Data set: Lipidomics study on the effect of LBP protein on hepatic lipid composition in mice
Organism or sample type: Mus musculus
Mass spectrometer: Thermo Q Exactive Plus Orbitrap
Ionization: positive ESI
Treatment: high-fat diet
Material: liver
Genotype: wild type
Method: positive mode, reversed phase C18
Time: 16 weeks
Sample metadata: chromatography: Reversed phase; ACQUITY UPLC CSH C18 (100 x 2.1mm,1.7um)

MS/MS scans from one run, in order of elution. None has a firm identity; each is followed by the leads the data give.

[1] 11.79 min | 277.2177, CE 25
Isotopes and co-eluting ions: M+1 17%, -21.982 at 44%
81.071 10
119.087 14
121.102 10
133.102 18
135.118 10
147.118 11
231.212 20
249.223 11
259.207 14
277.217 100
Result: Mass differences fit H2O to 259.207, CO to 249.223. Ion formula C18H29O2+; adduct and structure open.

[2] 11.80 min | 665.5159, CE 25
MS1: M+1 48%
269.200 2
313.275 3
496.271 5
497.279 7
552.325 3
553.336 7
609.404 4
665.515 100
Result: Best ion formula, uncertain: C41H70NaO5+. This scan alone may not settle the call.

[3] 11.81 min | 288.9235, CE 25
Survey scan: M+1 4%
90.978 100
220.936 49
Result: Likely inorganic or metal-containing ion.

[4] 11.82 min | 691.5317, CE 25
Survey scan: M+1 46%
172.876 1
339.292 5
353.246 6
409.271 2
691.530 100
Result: Best ion formula, uncertain: C43H72NaO5+. This scan alone may not settle the call.

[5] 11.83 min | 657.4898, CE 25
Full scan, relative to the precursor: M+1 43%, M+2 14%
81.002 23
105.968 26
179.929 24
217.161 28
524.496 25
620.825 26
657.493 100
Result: Best ion formula, uncertain: C39H70KO5+. Another ion of the same compound would help confirm this.

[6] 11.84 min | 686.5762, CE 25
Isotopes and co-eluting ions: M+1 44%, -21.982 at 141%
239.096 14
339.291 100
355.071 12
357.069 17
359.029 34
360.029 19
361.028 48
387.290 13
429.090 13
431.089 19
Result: Best ion formula, uncertain: C43H76NO5+.

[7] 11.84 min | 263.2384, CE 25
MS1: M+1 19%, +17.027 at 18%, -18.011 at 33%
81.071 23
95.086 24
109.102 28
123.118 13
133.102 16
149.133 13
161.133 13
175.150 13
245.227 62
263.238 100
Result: Small ions: 149.133 C11H17+, 133.102 C10H13+, 123.118 C9H15+, 109.102 C8H13+, 95.086 C7H11+, 81.071 C6H9+. No confident formula. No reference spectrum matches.

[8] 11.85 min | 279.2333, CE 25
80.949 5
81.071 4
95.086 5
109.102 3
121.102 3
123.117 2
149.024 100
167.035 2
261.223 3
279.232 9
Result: Ion formula C18H31O2+; adduct and structure open. Some main peaks are unassigned, so the spectrum may be mixed. The spectrum may be mixed.
